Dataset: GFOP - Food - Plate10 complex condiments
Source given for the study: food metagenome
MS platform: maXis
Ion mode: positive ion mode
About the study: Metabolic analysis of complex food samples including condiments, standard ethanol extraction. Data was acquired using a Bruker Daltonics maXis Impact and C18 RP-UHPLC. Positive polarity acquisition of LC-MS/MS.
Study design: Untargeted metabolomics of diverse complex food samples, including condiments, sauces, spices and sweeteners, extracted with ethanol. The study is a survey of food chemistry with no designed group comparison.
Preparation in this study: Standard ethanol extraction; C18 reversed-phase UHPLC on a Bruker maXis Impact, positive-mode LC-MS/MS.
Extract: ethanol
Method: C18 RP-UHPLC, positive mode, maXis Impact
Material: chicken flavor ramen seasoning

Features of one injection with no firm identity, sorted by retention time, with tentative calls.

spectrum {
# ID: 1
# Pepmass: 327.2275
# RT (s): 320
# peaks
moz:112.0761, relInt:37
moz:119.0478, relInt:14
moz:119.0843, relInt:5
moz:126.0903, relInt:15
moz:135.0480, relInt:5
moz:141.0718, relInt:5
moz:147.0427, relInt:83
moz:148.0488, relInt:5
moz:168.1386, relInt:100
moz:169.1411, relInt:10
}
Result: Fragments with one fitting formula: 168.1386 C10H18NO+, 112.0761 C6H10NO+. No formula scored well. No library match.

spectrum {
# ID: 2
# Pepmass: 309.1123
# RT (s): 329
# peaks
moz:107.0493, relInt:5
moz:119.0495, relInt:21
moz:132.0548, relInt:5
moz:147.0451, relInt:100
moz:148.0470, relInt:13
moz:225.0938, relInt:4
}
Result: Composition C19H17O4+; not identified further. This scan alone may not settle the call.

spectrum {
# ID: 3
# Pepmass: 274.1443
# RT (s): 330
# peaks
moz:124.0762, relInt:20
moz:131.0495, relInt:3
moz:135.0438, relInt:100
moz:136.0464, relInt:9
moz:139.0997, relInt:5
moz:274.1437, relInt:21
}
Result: Main product ions: 135.0438 C8H7O2+, 124.0762 C7H10NO+. [M+H]+ of C16H19NO3, probably Piperamide-C5:1, O=C(C=CCCc1ccc2c(c1)OCO2)N1CCCC1.
Possible structures for C16H19NO3 [M+H]+ (probability): Piperamide-C5:1, O=C(C=CCCc1ccc2c(c1)OCO2)N1CCCC1: 0.71; other: 0.29

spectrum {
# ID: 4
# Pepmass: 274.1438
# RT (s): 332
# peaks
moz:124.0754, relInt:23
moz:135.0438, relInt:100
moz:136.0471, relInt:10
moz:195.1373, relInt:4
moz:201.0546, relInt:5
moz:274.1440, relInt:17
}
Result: Fragments: 201.0546 C12H9O3+, 135.0438 C8H7O2+, 124.0754 C7H10NO+. [M+H]+ of C16H19NO3, probably Piperamide-C5:1, O=C(C=CCCc1ccc2c(c1)OCO2)N1CCCC1.
Possible structures for C16H19NO3 [M+H]+ (probability): Piperamide-C5:1, O=C(C=CCCc1ccc2c(c1)OCO2)N1CCCC1: 0.70; other: 0.30

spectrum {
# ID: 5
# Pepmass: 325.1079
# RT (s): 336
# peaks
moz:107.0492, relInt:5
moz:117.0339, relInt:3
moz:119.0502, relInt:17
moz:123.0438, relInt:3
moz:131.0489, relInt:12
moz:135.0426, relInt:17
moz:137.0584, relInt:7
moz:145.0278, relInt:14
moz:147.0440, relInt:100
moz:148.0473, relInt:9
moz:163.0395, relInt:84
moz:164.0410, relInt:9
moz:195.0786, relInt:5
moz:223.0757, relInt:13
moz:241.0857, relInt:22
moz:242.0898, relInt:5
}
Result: Fragments: 241.0857 C15H13O3+, 223.0757 C15H11O2+, 163.0395 C9H7O3+, 147.0440 C9H7O2+, 145.0278 C9H5O2+, 131.0489 C9H7O+. [M+H]+ of C19H16O5; best candidate, uncertain: O=C(C=Cc1ccc(O)cc1)CC(=O)C=Cc1ccc(O)c(O)c1. Likely class: Diarylheptanoids.
Possible structures for C19H16O5 [M+H]+ (probability): O=C(C=Cc1ccc(O)cc1)CC(=O)C=Cc1ccc(O)c(O)c1: 0.52; O=C(C=Cc1ccccc1O)C=C(O)C=Cc1ccc(O)c(O)c1: 0.06; O=C(C=Cc1ccc(O)cc1)CC(=O)C=Cc1c(O)cccc1O: 0.04; other: 0.38

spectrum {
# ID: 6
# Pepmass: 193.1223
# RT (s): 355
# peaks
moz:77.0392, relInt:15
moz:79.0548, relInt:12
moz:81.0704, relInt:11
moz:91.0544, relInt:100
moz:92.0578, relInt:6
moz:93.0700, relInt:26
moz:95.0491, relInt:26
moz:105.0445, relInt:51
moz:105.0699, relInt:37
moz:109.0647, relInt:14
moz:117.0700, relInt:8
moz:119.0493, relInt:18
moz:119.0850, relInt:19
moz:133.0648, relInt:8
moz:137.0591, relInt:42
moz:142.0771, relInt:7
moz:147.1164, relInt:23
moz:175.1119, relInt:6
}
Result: Losses from the precursor: CH2O2 to 147.1164, C4H8 to 137.0591. Peaks explained: 137.0591 C8H9O2+, 105.0699 C8H9+, 93.0700 C7H9+, 91.0544 C7H7+. [M+H]+ of C12H16O2; best candidate, uncertain: Senkyunolide A, CCCCC1OC(=O)C2=C1CCC=C2.
Possible structures for C12H16O2 [M+H]+ (probability): Senkyunolide A, CCCCC1OC(=O)C2=C1CCC=C2: 0.57; 3-butan-2-yl-4,5-dihydro-3H-2-benzofuran-1-one, CCC(C)C1OC(=O)C2=C1CCC=C2: 0.05; other: 0.38

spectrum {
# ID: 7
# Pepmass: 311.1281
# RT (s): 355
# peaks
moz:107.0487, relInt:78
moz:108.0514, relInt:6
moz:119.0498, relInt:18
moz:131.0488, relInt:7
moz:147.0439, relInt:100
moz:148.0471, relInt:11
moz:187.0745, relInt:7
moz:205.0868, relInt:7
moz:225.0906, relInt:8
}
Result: Fragment formulas: 225.0906 C15H13O2+, 187.0745 C12H11O2+, 147.0439 C9H7O2+, 131.0488 C9H7O+, 119.0498 C8H7O+, 107.0487 C7H7O+. [M+H]+ of C19H18O4; best candidate, uncertain: 5-hydroxy-1,7-bis(4-hydroxyphenyl)hepta-4,6-dien-3-one, O=C(C=C(O)C=Cc1ccc(O)cc1)CCc1ccc(O)cc1.
Possible structures for C19H18O4 [M+H]+ (probability): 5-hydroxy-1,7-bis(4-hydroxyphenyl)hepta-4,6-dien-3-one, O=C(C=C(O)C=Cc1ccc(O)cc1)CCc1ccc(O)cc1: 0.69; O=C1C=C(c2ccc(O)cc2)OC(CCc2ccc(O)cc2)C1: 0.05; other: 0.26

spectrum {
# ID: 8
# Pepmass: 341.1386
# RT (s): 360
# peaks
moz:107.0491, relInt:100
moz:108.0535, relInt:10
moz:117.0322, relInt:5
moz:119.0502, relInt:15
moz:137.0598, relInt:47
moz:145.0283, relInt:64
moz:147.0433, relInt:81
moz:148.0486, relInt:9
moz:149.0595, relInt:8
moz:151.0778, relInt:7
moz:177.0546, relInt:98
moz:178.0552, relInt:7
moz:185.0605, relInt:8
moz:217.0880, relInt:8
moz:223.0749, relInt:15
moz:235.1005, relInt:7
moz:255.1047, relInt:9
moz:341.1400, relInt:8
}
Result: Main product ions: 177.0546 C10H9O3+, 147.0433 C9H7O2+, 145.0283 C9H5O2+, 107.0491 C7H7O+. [M+H]+ of C20H20O5; best candidate, uncertain: COc1cc(C=CC(=O)CC(=O)CCc2ccc(O)cc2)ccc1O. Likely class: Diarylheptanoids.
Possible structures for C20H20O5 [M+H]+ (probability): COc1cc(C=CC(=O)CC(=O)CCc2ccc(O)cc2)ccc1O: 0.53; other: 0.47
